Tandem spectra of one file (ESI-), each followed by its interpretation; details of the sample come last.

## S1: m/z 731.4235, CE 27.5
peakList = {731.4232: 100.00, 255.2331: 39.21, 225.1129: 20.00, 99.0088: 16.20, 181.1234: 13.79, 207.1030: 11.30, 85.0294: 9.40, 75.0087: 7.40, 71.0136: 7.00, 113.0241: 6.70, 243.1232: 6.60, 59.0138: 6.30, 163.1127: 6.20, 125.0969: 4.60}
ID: Candidate ion formulas, none certain: C37H63O14- (92% of fragment height). If C37H63O14-: fragment formulas: 255.2331 C16H31O2-, 225.1129 C12H17O4-, 207.1030 C12H15O3-, 181.1234 C11H17O2-, 163.1127 C11H15O-, 125.0969 C8H13O-, 113.0241 C5H5O3-, 99.0088 C4H3O3-, 85.0294 C4H5O2-, 75.0087 C2H3O3-, 71.0136 C3H3O2-, 59.0138 C2H3O2-. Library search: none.

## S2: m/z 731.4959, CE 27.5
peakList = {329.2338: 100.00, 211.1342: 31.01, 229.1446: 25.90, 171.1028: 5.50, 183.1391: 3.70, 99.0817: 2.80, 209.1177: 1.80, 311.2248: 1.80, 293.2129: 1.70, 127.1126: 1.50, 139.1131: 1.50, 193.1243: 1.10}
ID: Candidate ion formulas, none certain: C39H71O12- (92% of fragment height); C40H67N4O8- (100% of fragment height). If C39H71O12-: fragments: 329.2338 C18H33O5-, 229.1446 C12H21O4-, 211.1342 C12H19O3-, 171.1028 C9H15O3-. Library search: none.

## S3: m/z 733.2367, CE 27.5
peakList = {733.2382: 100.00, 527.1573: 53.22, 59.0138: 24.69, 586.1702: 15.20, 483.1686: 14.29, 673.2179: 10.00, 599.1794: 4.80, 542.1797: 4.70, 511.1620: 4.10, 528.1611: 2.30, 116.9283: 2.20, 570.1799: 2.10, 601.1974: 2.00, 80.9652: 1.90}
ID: Neutral losses: C2H4O2 to 673.2179. By mass alone: 59.0138 C2H3O2-. Candidate ion formulas, none certain: C37H41N4O8S2- (97% of fragment height). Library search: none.

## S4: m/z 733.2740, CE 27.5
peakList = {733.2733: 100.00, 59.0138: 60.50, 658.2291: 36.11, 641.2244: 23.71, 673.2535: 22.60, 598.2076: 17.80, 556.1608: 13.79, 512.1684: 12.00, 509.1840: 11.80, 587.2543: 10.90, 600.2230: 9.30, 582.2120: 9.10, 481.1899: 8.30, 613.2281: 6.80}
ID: Neutral losses: C2H4O2 to 673.2535. By mass alone: 59.0138 C2H3O2-. No confident formula. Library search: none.

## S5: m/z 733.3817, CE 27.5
peakList = {59.0138: (100.00, "C2H3O2-"), 689.3918: (58.01, "C38H57O11- loss of CO2"), 73.0294: (26.81, "C3H5O2-"), 101.0245: (26.10, "C4H5O3-"), 71.0138: (24.40, "C3H3O2-"), 113.0245: (24.30, "C5H5O3-"), 629.3713: (23.80, "C36H53O9-"), 647.3824: (16.50, "C36H55O10- loss of C3H2O3"), 89.0244: (14.50, "C3H5O3-"), 85.0296: (8.10, "C4H5O2-"), 119.0350: (7.40, "C4H7O4-"), 161.0458: (6.50, "C6H9O5-"), 83.0139: 3.80, 691.3971: 2.30}
ID: Best ion formula, uncertain: C39H57O13-. Confidence 0.58.

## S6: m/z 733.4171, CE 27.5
peakList = {59.0138: (100.00, "C2H3O2-"), 96.9600: 31.69, 733.4174: (10.10, "C40H61O12- (precursor)"), 673.4015: 3.40, 71.0138: 2.70, 113.0244: 2.00, 689.3871: 2.00, 101.0246: 1.20}
ID: Best ion formula, uncertain: C40H61O12-. Confidence 0.73.

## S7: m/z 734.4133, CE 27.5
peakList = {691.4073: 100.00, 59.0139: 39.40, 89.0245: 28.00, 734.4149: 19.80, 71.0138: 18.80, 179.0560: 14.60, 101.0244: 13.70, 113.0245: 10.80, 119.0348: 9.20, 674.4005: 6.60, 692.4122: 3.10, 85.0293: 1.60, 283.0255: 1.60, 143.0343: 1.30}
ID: Neutral losses: HNCO to 691.4073. By mass alone: 113.0245 C5H5O3-, 101.0244 C4H5O3-, 89.0245 C3H5O3-, 71.0138 C3H3O2-, 59.0139 C2H3O2-. Candidate ion formulas, none certain: C39H60NO12- (89% of fragment height). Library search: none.

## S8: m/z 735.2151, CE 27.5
peakList = {283.0614: (100.00, "C16H11O5-"), 268.0380: (25.39, "C15H8O5-•"), 59.0138: (7.00, "C2H3O2-"), 547.3512: 3.00, 57.0345: 2.50, 691.3951: 2.50, 675.1938: 2.40, 99.0451: 2.30, 487.3334: 1.50}
ID: Best ion formula, uncertain: C34H39O18-. Confidence 0.85.

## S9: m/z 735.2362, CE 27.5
peakList = {413.1093: (100.00, "C18H21O11-"), 267.0723: (48.51, "C9H15O9-"), 163.0402: (31.69, "C9H7O3-"), 113.0244: (17.90, "C5H5O3-"), 249.0617: (15.80, "C9H13O8-"), 59.0138: (12.20, "C2H3O2-"), 119.0502: (11.80, "C8H7O-"), 145.0295: (9.20, "C9H5O2-"), 71.0137: (7.80, "C3H3O2-"), 85.0294: (7.40, "C4H5O2-"), 75.0087: (4.50, "C2H3O3-"), 87.0087: 3.60, 99.0088: 3.40, 89.0244: 2.70}
ID: Best ion formula, uncertain: C31H43O20-. Confidence 0.81.

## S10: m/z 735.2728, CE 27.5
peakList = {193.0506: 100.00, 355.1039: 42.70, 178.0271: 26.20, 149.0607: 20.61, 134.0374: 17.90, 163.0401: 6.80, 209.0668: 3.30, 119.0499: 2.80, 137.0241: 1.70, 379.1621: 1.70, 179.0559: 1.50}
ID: Candidate ion formulas, none certain: C32H47O19- (100% of fragment height). If C32H47O19-: peaks explained: 355.1039 C16H19O9-, 193.0506 C10H9O4-, 163.0401 C9H7O3-, 149.0607 C9H9O2-. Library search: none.

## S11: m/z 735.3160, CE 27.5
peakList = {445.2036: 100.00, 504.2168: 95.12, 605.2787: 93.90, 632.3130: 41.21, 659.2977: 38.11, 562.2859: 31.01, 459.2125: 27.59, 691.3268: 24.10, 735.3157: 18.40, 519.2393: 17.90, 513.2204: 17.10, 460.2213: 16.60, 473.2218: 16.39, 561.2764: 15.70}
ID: Neutral losses: CO2 to 691.3268. No confident formula. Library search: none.

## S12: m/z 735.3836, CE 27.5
peakList = {59.0139: (100.00, "C2H3O2-"), 691.4006: 49.71, 57.0345: (33.40, "C3H5O-"), 99.0451: (30.69, "C5H7O2-"), 113.0246: (26.39, "C5H5O3-"), 547.3481: (19.10, "C28H51O10-"), 71.0138: (18.99, "C3H3O2-"), 101.0247: (16.30, "C4H5O3-"), 125.0246: (15.70, "C6H5O3-"), 73.0294: (14.60, "C3H5O2-"), 631.3876: 13.31, 89.0245: (13.20, "C3H5O3-"), 649.4001: 8.00, 85.0294: (5.00, "C4H5O2-")}
ID: Best ion formula, uncertain: C35H59O16-. Confidence 0.65.

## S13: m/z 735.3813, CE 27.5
peakList = {59.0138: (100.00, "C2H3O2-"), 691.3929: (87.79, "C34H59O14- loss of CO2"), 99.0451: (73.00, "C5H7O2-"), 57.0345: (69.19, "C3H5O-"), 547.3488: (53.91, "C28H51O10-"), 125.0242: (43.60, "C6H5O3-"), 487.3279: (28.81, "C26H47O8-"), 101.0244: (26.71, "C4H5O3-"), 529.3369: 24.50, 735.3774: (17.80, "C35H59O16- (precursor)"), 113.0244: (13.40, "C5H5O3-"), 589.3588: (13.10, "C30H53O11-"), 71.0138: (11.10, "C3H3O2-"), 85.0294: (11.00, "C4H5O2-")}
ID: Best ion formula, uncertain: C35H59O16-. Confidence 0.65.

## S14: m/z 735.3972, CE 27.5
peakList = {691.4066: (100.00, "C38H59O11- loss of CO2"), 59.0138: (99.22, "C2H3O2-"), 631.3849: (38.60, "C36H55O9-"), 649.3955: (33.79, "C36H57O10- loss of C3H2O3"), 71.0138: (32.01, "C3H3O2-"), 73.0294: (31.91, "C3H5O2-"), 101.0244: (27.81, "C4H5O3-"), 113.0245: (25.61, "C5H5O3-"), 89.0244: (21.50, "C3H5O3-"), 85.0293: (11.80, "C4H5O2-"), 119.0348: (8.30, "C4H7O4-"), 161.0459: (6.60, "C6H9O5-"), 83.0140: (6.20, "C4H3O2-"), 149.0451: (6.00, "C5H9O5-")}
ID: C39H59O13-; most likely C39H60O13 as [M-H]-. No structure assigned. Confidence 0.76.

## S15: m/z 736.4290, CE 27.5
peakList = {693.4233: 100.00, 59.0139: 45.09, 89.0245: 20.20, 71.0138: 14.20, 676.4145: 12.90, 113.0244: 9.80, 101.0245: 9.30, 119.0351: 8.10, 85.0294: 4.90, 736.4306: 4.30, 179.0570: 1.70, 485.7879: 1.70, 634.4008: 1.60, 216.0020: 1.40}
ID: Neutral losses: HNCO to 693.4233. By mass alone: 119.0351 C4H7O4-, 113.0244 C5H5O3-, 101.0245 C4H5O3-, 89.0245 C3H5O3-, 71.0138 C3H3O2-, 59.0139 C2H3O2-. No confident formula. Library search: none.

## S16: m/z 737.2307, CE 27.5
peakList = {193.0507: (100.00, "C10H9O4-"), 134.0374: (58.69, "C8H6O2-•"), 737.2307: (45.80, "C34H41O18- (precursor)"), 149.0607: (29.81, "C9H9O2-"), 649.2150: (12.70, "C31H37O15- loss of C3H4O3"), 469.1350: (10.90, "C21H25O12-"), 179.0709: (10.20, "C10H11O3-"), 267.0882: (9.50, "C13H15O6-"), 178.0272: 8.50, 175.0398: (6.40, "C10H7O3-"), 117.0346: 2.10, 146.0375: 1.60, 151.0400: 1.30, 237.0763: 1.10}
ID: C34H41O18-; most likely C34H42O18 as [M-H]-. No structure assigned. Confidence 0.79.

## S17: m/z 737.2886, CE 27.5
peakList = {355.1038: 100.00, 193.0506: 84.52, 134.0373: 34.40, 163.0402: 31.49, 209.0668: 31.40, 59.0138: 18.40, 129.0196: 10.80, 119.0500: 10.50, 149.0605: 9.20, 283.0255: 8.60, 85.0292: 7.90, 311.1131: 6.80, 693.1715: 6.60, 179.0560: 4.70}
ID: Candidate ion formulas, none certain: C32H49O19- (92% of fragment height); C43H46O9P- (94% of fragment height). If C32H49O19-: peaks explained: 355.1038 C16H19O9-, 311.1131 C15H19O7-, 209.0668 C7H13O7-, 193.0506 C10H9O4-, 179.0560 C6H11O6-, 163.0402 C9H7O3-, 149.0605 C9H9O2-, 129.0196 C5H5O4-, 119.0500 C8H7O-, 85.0292 C4H5O2-, 59.0138 C2H3O2-. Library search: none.

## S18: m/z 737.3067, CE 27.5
peakList = {737.3063: (100.00, "C33H53O16S- (precursor)"), 225.0075: (52.39, "C6H9O7S-"), 80.9651: (44.80, "HO3S-"), 164.9862: (25.10, "C4H5O5S-"), 94.9808: (12.70, "CH3O3S-"), 183.1392: (11.60, "C11H19O2-"), 59.0139: (10.60, "C2H3O2-"), 152.9863: (10.10, "C3H5O5S-"), 509.1699: (9.30, "C21H33O12S-"), 71.0138: (7.20, "C3H3O2-"), 148.9914: (7.10, "C4H5O4S-"), 134.9756: (6.20, "C3H3O4S-"), 125.0243: (6.00, "C6H5O3-"), 206.9969: (5.80, "C6H7O6S-")}
ID: Best ion formula, uncertain: C33H53O16S-. Confidence 0.77.

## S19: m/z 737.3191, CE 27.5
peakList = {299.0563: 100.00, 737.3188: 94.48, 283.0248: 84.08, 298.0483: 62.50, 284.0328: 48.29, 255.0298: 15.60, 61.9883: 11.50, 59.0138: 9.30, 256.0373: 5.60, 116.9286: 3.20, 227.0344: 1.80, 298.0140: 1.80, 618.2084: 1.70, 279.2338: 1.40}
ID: By mass alone: 59.0138 C2H3O2-. Candidate ion formulas, none certain: C41H45N4O9- (95% of fragment height). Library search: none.

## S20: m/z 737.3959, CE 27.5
peakList = {693.4085: (100.00, "C34H61O14- loss of CO2"), 59.0138: (95.31, "C2H3O2-"), 633.3882: (54.98, "C32H57O12-"), 71.0137: (44.41, "C3H3O2-"), 113.0243: (37.50, "C5H5O3-"), 89.0244: (37.40, "C3H5O3-"), 101.0244: (35.01, "C4H5O3-"), 651.3973: (32.01, "C32H59O13- loss of C3H2O3"), 85.0294: (19.60, "C4H5O2-"), 119.0350: (12.10, "C4H7O4-"), 73.0292: (10.10, "C3H5O2-"), 175.0399: (6.20, "C10H7O3-"), 298.0493: 6.20, 95.0136: (5.60, "C5H3O2-")}
ID: C35H61O16-; most likely C35H62O16 as [M-H]-. No structure assigned. Confidence 0.85.

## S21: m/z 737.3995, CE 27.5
peakList = {59.0138: (100.00, "C2H3O2-"), 693.4102: (99.12, "C34H61O14- loss of CO2"), 633.3916: 42.60, 113.0244: (37.70, "C5H5O3-"), 71.0137: (36.50, "C3H3O2-"), 101.0243: (32.69, "C4H5O3-"), 89.0243: (30.59, "C3H5O3-"), 651.3985: (26.49, "C32H59O13- loss of C3H2O3"), 73.0294: (14.00, "C3H5O2-"), 85.0296: (11.30, "C4H5O2-"), 119.0348: (9.00, "C4H7O4-"), 83.0138: 3.40, 125.0240: 2.70, 489.3657: 2.60}
ID: C35H61O16-; most likely C35H62O16 as [M-H]-. No structure assigned. Confidence 0.85.

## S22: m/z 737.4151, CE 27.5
peakList = {693.4202: 100.00, 59.0138: (76.81, "C2H3O2-"), 71.0138: (31.20, "C3H3O2-"), 101.0244: (26.49, "C4H5O3-"), 113.0244: (24.00, "C5H5O3-"), 73.0294: (23.50, "C3H5O2-"), 633.3998: (23.30, "C36H57O9-"), 89.0244: (20.70, "C3H5O3-"), 651.4066: 14.60, 85.0295: (11.20, "C4H5O2-"), 119.0348: (6.50, "C4H7O4-"), 95.0138: (4.70, "C5H3O2-"), 83.0140: 2.40, 99.0451: 2.20}
ID: C39H61O13-; most likely C39H62O13 as [M-H]-. No structure assigned. Confidence 0.92.

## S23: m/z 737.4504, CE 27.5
peakList = {677.4308: 100.00, 59.0138: (79.69, "C2H3O2-"), 89.0244: (25.61, "C3H5O3-"), 71.0137: (23.90, "C3H3O2-"), 101.0244: (21.40, "C4H5O3-"), 113.0244: (11.60, "C5H5O3-"), 277.2181: (9.10, "C18H29O2-"), 119.0349: (8.30, "C4H7O4-"), 398.1408: 4.20, 278.2197: 4.10, 85.0295: 3.90, 399.1405: 3.70, 279.2253: 3.00, 73.0293: 2.40}
ID: Best ion formula, uncertain: C40H65O12-. Confidence 0.79.

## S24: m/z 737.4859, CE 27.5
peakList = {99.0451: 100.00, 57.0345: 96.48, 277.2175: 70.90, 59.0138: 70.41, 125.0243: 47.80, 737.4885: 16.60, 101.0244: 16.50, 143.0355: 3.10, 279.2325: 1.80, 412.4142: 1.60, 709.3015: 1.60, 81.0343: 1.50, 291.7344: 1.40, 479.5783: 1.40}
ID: Candidate ion formulas, none certain: C41H69O11- (87% of fragment height). Top candidate: [M-H]- of C41H70O11. If C41H69O11-: peaks explained: 277.2175 C18H29O2-, 125.0243 C6H5O3-, 101.0244 C4H5O3-, 99.0451 C5H7O2-, 59.0138 C2H3O2-, 57.0345 C3H5O-. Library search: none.

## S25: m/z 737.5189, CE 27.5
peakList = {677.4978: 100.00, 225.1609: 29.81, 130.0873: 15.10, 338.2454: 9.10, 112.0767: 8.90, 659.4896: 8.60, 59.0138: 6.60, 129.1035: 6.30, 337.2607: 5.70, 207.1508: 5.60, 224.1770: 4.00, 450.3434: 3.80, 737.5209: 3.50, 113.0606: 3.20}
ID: Neutral losses: C2H4O2 to 677.4978. By mass alone: 130.0873 C6H12NO2-, 129.1035 C6H13N2O-, 112.0767 C6H10NO-, 59.0138 C2H3O2-. No confident formula. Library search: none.

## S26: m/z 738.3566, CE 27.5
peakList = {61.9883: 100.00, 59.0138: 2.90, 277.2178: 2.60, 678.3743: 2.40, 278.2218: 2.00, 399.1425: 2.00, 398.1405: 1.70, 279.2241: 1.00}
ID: No confident formula. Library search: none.

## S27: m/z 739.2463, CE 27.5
peakList = {179.0562: (100.00, "C6H11O6-"), 325.0934: (86.08, "C15H17O8-"), 163.0401: (60.21, "C9H7O3-"), 119.0502: (22.00, "C8H7O-"), 59.0138: (12.70, "C2H3O2-"), 99.0452: (11.50, "C5H7O2-"), 413.1457: (11.00, "C19H25O10-"), 143.0349: (9.50, "C6H7O4-"), 161.0454: (9.50, "C6H9O5-"), 75.0087: (9.30, "C2H3O3-"), 57.0345: (8.40, "C3H5O-"), 99.0088: (5.30, "C4H3O3-"), 125.0242: (4.70, "C6H5O3-"), 71.0138: (4.50, "C3H3O2-")}
ID: Best ion formula, uncertain: C34H43O18-. Confidence 0.83.

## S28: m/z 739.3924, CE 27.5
peakList = {88.9880: (100.00, "C2HO4-"), 60.9931: (9.90, "CHO3-"), 89.0243: (9.20, "C3H5O3-"), 87.0088: 3.80, 739.3834: 3.00, 71.0137: 2.40, 341.2330: 1.30, 101.0242: 1.00, 113.0247: 1.00}
ID: Best ion formula, uncertain: C38H59O14-. Confidence 0.57.

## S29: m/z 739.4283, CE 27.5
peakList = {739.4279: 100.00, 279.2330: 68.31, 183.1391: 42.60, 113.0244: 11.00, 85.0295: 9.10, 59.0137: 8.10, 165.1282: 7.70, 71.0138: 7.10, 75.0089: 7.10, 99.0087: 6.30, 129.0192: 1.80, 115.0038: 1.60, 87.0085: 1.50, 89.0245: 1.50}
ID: Candidate ion formulas, none certain: C39H63O13- (89% of fragment height); C40H59N4O9- (93% of fragment height). If C39H63O13-: fragment formulas: 279.2330 C18H31O2-, 183.1391 C11H19O2-, 165.1282 C11H17O-, 113.0244 C5H5O3-, 99.0087 C4H3O3-, 85.0295 C4H5O2-, 75.0089 C2H3O3-, 71.0138 C3H3O2-, 59.0137 C2H3O2-. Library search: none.

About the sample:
Species named by the depositors: Astragalus membranaceus
Acquired on: Q Exactive
Project: Reference metabolome of Astragalus membranaceus, several tissues, redundant spectra removed
